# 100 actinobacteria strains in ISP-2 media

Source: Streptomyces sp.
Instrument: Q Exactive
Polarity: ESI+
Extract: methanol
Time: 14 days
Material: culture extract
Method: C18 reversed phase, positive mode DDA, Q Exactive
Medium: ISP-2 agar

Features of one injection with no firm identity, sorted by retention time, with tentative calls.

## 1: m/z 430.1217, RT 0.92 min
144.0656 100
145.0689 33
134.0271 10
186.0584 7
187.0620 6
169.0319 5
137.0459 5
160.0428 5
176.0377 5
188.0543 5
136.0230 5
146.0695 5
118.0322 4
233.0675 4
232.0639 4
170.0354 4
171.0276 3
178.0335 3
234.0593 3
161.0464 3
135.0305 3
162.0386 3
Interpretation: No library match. Formula: undetermined. Fragments with one fitting formula: 144.0656 C6H10NO3+, 137.0459 C5H5N4O+.

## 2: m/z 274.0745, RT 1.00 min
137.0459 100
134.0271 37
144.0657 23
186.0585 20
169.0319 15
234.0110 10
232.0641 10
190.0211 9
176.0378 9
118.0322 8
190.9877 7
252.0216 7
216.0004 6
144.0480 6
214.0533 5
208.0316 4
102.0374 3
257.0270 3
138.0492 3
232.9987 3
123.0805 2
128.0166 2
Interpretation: Best ion formula, uncertain: C11H16NO5S+. This ion alone may not settle the call.

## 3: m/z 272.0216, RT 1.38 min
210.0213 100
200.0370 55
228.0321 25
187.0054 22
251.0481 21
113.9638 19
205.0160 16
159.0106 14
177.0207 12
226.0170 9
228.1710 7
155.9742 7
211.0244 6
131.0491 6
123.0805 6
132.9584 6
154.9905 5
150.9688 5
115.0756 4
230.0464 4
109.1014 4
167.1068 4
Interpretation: Likely iron adduct ion: FeC9H14NO5+. (p = 0.84)

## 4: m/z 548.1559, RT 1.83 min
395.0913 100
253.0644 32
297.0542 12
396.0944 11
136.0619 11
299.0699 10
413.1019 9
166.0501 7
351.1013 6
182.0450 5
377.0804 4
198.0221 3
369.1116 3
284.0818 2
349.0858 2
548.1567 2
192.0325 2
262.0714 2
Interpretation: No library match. Tentative formulas, best first: C22H26N7O8S+ 0.18. Fragments with one fitting formula: 136.0619 C5H6N5+.

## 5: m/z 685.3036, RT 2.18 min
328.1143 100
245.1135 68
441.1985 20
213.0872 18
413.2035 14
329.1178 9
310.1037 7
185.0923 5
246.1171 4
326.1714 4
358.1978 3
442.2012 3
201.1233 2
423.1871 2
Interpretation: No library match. Formula: undetermined.

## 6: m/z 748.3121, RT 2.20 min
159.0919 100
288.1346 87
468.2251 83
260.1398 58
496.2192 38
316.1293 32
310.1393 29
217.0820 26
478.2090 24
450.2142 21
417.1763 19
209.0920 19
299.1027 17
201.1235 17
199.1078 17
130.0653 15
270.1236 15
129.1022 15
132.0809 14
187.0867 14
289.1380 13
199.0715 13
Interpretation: Best ion formula, uncertain: C37H46N7O8S+. (p = 0.84).
Peak formulas, by exact mass: 310.1393 = C14H20N3O5+; 260.1398 = C14H18N3O2+; 217.0820 = C8H13N2O5+; 209.0920 = C10H13N2O3+; 199.1078 = C9H15N2O3+; 199.0715 = C8H11N2O4+; 187.0867 = C11H11N2O+; 159.0919 = C10H11N2+; 132.0809 = C9H10N+; 130.0653 = C9H8N+; 129.1022 = C6H13N2O+
Ranked candidates for C37H45N7O8S [M+H]+: CSCCC(NC(=O)C(Cc1c[nH]c2ccccc12)NC(=O)C(Cc1c[nH]c2ccccc12)NC(=O)CCC(N)C(=O)O)C(=O)N1CCCC1C(=O)O (in silico): 5%; CSCCC(NC(=O)C(Cc1c[nH]c2ccccc12)NC(=O)C(N)CCC(=O)O)C(=O)NC(Cc1c[nH]c2ccccc12)C(=O)N1CCCC1C(=O)O (in silico): 5%; not listed: 90%

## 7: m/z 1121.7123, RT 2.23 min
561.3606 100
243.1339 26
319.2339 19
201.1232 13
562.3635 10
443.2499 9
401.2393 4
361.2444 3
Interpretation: Ion formula C50H97N12O16+; adduct and structure open. Much of the strong signal is not assigned to this ion.

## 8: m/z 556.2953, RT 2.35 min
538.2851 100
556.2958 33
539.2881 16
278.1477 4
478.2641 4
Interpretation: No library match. Formula: undetermined. Mass differences fit H2O to 538.2851.
